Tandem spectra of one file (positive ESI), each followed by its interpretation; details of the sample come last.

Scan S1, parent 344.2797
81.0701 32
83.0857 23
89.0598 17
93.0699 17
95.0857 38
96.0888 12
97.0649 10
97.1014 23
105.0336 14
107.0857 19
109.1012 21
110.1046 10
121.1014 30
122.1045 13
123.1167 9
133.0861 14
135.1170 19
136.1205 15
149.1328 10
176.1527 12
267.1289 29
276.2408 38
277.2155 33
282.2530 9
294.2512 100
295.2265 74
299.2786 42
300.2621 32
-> Likely formula C19H34O4 ([M+NH4]+, ion C19H38NO4+). Confidence 0.76. Retention 10.6 min.
Annotated peaks: m/z 81.0701 C6H9+; m/z 83.0857 C6H11+; m/z 93.0699 C7H9+; m/z 95.0857 C7H11+; m/z 97.0649 C6H9O+; m/z 97.1014 C7H13+; m/z 105.0336 C7H5O+; m/z 107.0857 C8H11+; m/z 109.1012 C8H13+; m/z 121.1014 C9H13+; m/z 123.1167 C9H15+; m/z 135.1170 C10H15+; m/z 149.1328 C11H17+; m/z 295.2265 C18H31O3+ (loss of CH7NO)

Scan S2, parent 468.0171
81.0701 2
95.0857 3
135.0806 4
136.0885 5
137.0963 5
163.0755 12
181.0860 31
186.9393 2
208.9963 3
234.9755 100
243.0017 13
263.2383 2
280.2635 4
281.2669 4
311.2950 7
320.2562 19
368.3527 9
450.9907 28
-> Neutral losses: NH3 to 450.9907. Low-mass fragments fit 137.0963 C9H13O+. Formula candidates: C17H14N3O9S2+, score 0.73. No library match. Retention 10.6 min.

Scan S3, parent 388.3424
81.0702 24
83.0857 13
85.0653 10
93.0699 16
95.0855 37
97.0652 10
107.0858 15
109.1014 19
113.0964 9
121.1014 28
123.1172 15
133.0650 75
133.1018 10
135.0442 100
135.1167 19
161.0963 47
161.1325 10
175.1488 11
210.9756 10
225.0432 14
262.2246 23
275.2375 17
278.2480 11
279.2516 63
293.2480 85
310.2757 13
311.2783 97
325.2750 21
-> Best ion formula, uncertain: C22H46NO4+. Confidence 0.65. Retention 10.6 min.
Annotated peaks: m/z 81.0702 C6H9+; m/z 83.0857 C6H11+; m/z 85.0653 C5H9O+; m/z 93.0699 C7H9+; m/z 95.0855 C7H11+; m/z 97.0652 C6H9O+; m/z 107.0858 C8H11+; m/z 109.1014 C8H13+; m/z 113.0964 C7H13O+; m/z 121.1014 C9H13+; m/z 123.1172 C9H15+; m/z 133.0650 C9H9O+; m/z 133.1018 C10H13+; m/z 135.1167 C10H15+; m/z 161.0963 C11H13O+; m/z 161.1325 C12H17+; m/z 175.1488 C13H19+; m/z 275.2375 C19H31O+; m/z 293.2480 C19H33O2+ (loss of C3H13NO2); m/z 325.2750 C20H37O3+ (loss of C2H9NO)

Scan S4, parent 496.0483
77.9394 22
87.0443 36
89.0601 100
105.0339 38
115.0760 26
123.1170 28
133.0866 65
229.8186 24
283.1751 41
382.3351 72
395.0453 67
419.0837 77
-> Low-mass fragments fit 123.1170 C9H15+, 89.0601 C4H9O2+, 87.0443 C4H7O2+. Often a marker: 89.0601 (polyethylene glycol unit); isomers are possible. Formula: undetermined. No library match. Retention 10.6 min.

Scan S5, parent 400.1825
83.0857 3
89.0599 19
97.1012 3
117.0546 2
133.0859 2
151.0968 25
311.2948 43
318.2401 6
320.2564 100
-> Low-mass fragments fit 151.0968 C6H15O4+, 89.0599 C4H9O2+. Often a marker: 89.0599 (polyethylene glycol unit); isomers are possible. Formula: undetermined. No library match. Retention 10.6 min.

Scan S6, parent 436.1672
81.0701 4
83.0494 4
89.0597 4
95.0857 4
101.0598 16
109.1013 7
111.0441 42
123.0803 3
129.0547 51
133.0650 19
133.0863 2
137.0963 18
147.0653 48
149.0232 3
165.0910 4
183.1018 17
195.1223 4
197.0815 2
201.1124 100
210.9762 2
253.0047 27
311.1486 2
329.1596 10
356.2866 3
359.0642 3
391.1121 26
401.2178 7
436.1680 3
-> Low-mass fragments fit 147.0653 C6H11O4+, 137.0963 C9H13O+, 129.0547 C6H9O3+, 111.0441 C6H7O2+, 109.1013 C8H13+, 101.0598 C5H9O2+. Formula candidates: C14H30NO14+, score 0.10. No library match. Retention 10.6 min.

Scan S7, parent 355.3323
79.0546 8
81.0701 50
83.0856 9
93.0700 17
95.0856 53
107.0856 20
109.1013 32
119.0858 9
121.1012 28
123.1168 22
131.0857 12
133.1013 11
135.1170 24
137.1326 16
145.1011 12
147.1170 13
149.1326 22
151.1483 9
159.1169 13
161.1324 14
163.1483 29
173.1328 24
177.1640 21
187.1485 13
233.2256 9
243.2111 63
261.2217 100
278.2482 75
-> Low-mass fragments fit 163.1483 C12H19+, 151.1483 C11H19+, 149.1326 C11H17+, 147.1170 C11H15+, 145.1011 C11H13+, 137.1326 C10H17+, 135.1170 C10H15+, 133.1013 C10H13+, 131.0857 C10H11+, 123.1168 C9H15+, 121.1012 C9H13+, 119.0858 C9H11+, 109.1013 C8H13+, 107.0856 C8H11+, 95.0856 C7H11+, 93.0700 C7H9+, 83.0856 C6H11+, 81.0701 C6H9+, 79.0546 C6H7+. Formula candidates: C21H43N2O2+, score 0.48. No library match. Retention 10.6 min.

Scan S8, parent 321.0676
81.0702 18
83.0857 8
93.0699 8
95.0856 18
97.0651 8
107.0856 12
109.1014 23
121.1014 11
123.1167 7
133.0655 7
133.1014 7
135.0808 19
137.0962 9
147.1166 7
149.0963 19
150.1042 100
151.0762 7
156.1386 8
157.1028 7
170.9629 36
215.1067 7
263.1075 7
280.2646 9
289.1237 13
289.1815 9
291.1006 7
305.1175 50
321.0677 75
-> Low-mass fragments fit 109.1014 C8H13+, 107.0856 C8H11+, 97.0651 C6H9O+, 95.0856 C7H11+, 93.0699 C7H9+, 83.0857 C6H11+, 81.0702 C6H9+. Formula: undetermined. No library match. Retention 10.7 min.

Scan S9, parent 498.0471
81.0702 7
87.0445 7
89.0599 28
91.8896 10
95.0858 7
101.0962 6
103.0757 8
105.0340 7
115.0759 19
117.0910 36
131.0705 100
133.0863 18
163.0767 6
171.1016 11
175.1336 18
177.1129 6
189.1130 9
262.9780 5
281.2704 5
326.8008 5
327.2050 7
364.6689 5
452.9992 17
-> Low-mass fragments fit 171.1016 C9H15O3+, 133.0863 C6H13O3+, 131.0705 C6H11O3+, 117.0910 C6H13O2+, 115.0759 C6H11O2+, 103.0757 C5H11O2+, 101.0962 C6H13O+, 95.0858 C7H11+, 89.0599 C4H9O2+, 87.0445 C4H7O2+, 81.0702 C6H9+. Often a marker: 133.0863 (polyethylene glycol unit), 89.0599 (polyethylene glycol unit); isomers are possible. Formula candidates: C10H22NNaO18P+, score 0.19. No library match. Retention 10.7 min.

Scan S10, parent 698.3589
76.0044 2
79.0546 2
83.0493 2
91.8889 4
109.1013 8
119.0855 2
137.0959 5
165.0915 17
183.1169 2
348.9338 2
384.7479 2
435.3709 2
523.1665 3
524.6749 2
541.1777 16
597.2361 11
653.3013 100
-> Neutral losses: C2H7N to 653.3013. Low-mass fragments fit 165.0915 C10H13O2+, 137.0959 C9H13O+, 109.1013 C8H13+. Formula candidates: C31H56NO16+, score 0.36; C44H48N3O5+, score 0.11. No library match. Retention 10.7 min.

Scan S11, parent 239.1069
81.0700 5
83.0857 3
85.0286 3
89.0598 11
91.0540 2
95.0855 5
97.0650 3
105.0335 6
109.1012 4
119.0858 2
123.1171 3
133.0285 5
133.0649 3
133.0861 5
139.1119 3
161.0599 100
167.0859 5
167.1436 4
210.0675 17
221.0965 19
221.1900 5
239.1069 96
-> Best ion formula, uncertain: C16H15O2+. The call may need more than this one scan. Confidence 0.83. Retention 10.7 min.
Annotated peaks: m/z 81.0700 C6H9+; m/z 105.0335 C7H5O+; m/z 133.0285 C8H5O2+; m/z 161.0599 C10H9O2+ (loss of C6H6); m/z 167.0859 C13H11+ (loss of C3H4O2); m/z 210.0675 C14H10O2+•; m/z 221.0965 C16H13O+ (loss of H2O); m/z 239.1069 C16H15O2+ precursor

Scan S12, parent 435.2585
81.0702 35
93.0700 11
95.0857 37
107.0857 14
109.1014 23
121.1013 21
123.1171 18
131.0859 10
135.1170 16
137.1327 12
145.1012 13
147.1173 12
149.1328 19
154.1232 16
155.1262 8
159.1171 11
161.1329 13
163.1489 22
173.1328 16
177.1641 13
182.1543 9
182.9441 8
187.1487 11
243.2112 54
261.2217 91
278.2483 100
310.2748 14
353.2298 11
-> Low-mass fragments fit 173.1328 C13H17+, 161.1329 C12H17+, 159.1171 C12H15+, 154.1232 C9H16NO+, 149.1328 C11H17+, 147.1173 C11H15+, 145.1012 C11H13+, 137.1327 C10H17+, 135.1170 C10H15+, 131.0859 C10H11+, 123.1171 C9H15+, 121.1013 C9H13+, 109.1014 C8H13+, 107.0857 C8H11+, 95.0857 C7H11+, 93.0700 C7H9+, 81.0702 C6H9+. Formula: undetermined. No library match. Retention 10.8 min.

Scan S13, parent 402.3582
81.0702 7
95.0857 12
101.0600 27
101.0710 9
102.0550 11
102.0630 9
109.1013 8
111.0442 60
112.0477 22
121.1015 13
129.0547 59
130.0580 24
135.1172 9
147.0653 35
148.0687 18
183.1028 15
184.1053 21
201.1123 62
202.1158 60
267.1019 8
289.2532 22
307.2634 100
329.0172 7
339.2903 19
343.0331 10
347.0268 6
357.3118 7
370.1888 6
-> Best ion formula, uncertain: C23H48NO4+. Confidence 0.65. Retention 10.8 min.
Annotated peaks: m/z 81.0702 C6H9+; m/z 95.0857 C7H11+; m/z 101.0600 C5H9O2+; m/z 109.1013 C8H13+; m/z 111.0442 C6H7O2+; m/z 121.1015 C9H13+; m/z 129.0547 C6H9O3+; m/z 135.1172 C10H15+; m/z 147.0653 C6H11O4+; m/z 183.1028 C10H15O3+; m/z 201.1123 C10H17O4+; m/z 289.2532 C20H33O+; m/z 307.2634 C20H35O2+ (loss of C3H13NO2); m/z 339.2903 C21H39O3+ (loss of C2H9NO)

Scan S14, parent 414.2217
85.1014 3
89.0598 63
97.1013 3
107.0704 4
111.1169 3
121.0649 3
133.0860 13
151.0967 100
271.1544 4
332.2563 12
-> Low-mass fragments fit 151.0967 C6H15O4+, 133.0860 C6H13O3+, 89.0598 C4H9O2+. Often a marker: 89.0598 (polyethylene glycol unit); isomers are possible. Formula: undetermined. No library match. Retention 10.8 min.

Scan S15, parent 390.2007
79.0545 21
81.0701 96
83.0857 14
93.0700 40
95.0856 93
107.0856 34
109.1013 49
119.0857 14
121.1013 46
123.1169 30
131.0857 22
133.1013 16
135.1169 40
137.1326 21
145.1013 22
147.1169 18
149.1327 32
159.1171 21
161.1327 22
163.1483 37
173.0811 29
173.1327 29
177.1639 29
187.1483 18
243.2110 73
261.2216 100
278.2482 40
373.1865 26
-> Low-mass fragments fit 173.1327 C13H17+, 173.0811 C8H13O4+, 163.1483 C12H19+, 161.1327 C12H17+, 159.1171 C12H15+, 149.1327 C11H17+, 147.1169 C11H15+, 145.1013 C11H13+, 137.1326 C10H17+, 135.1169 C10H15+, 133.1013 C10H13+, 131.0857 C10H11+, 123.1169 C9H15+, 121.1013 C9H13+, 119.0857 C9H11+, 109.1013 C8H13+, 107.0856 C8H11+, 95.0856 C7H11+, 93.0700 C7H9+, 83.0857 C6H11+, 81.0701 C6H9+, 79.0545 C6H7+. Formula: undetermined. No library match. Retention 10.8 min.

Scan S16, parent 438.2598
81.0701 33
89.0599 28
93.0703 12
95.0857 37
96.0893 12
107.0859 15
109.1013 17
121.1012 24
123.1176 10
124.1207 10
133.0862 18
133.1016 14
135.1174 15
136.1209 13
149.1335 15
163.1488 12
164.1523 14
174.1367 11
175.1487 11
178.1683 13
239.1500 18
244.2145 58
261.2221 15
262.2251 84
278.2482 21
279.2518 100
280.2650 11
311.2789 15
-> Low-mass fragments fit 163.1488 C12H19+, 135.1174 C10H15+, 133.1016 C10H13+, 133.0862 C6H13O3+, 121.1012 C9H13+, 109.1013 C8H13+, 107.0859 C8H11+, 95.0857 C7H11+, 93.0703 C7H9+, 89.0599 C4H9O2+, 81.0701 C6H9+. Often a marker: 133.0862 (polyethylene glycol unit), 89.0599 (polyethylene glycol unit); isomers are possible. Formula: undetermined. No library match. Retention 10.8 min.

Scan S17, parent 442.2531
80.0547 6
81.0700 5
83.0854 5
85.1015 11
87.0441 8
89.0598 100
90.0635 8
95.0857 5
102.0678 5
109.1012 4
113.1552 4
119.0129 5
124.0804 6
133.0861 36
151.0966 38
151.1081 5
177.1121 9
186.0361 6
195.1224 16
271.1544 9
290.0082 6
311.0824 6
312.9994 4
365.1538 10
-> Low-mass fragments fit 151.0966 C6H15O4+, 133.0861 C6H13O3+, 95.0857 C7H11+, 89.0598 C4H9O2+, 87.0441 C4H7O2+, 85.1015 C6H13+. Often a marker: 133.0861 (polyethylene glycol unit), 89.0598 (polyethylene glycol unit); isomers are possible. Formula: undetermined. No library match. Retention 10.8 min.

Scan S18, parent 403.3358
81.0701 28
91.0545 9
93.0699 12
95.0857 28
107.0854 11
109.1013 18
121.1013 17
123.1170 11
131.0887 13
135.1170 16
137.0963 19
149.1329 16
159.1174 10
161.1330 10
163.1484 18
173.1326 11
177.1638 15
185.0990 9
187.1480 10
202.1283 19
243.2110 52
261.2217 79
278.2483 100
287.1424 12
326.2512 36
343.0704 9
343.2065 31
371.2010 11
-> Low-mass fragments fit 173.1326 C13H17+, 163.1484 C12H19+, 161.1330 C12H17+, 159.1174 C12H15+, 149.1329 C11H17+, 137.0963 C9H13O+, 135.1170 C10H15+, 123.1170 C9H15+, 121.1013 C9H13+, 109.1013 C8H13+, 107.0854 C8H11+, 95.0857 C7H11+, 93.0699 C7H9+, 91.0545 C7H7+, 81.0701 C6H9+. Formula: undetermined. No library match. Retention 10.8 min.

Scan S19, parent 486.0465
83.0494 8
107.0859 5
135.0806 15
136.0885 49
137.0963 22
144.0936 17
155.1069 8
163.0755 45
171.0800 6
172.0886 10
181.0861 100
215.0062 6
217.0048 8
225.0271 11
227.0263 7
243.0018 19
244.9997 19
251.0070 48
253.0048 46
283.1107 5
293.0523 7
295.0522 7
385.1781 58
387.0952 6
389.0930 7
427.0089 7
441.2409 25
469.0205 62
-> Neutral losses: NH3 to 469.0205. Low-mass fragments fit 155.1069 C9H15O2+, 137.0963 C9H13O+, 135.0806 C9H11O+, 83.0494 C5H7O+. Formula: undetermined. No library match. Retention 10.9 min.

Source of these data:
Source given for the study: environmental samples
MS platform: Q Exactive
Study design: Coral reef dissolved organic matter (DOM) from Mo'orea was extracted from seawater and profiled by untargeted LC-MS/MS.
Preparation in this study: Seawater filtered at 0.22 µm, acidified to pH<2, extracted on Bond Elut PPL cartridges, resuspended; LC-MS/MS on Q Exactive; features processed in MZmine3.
Method: Q Exactive LC-MS/MS, PPL extract
Material: seawater DOM (PPL extract)
Setting: coral reef, Mo'orea
Dataset: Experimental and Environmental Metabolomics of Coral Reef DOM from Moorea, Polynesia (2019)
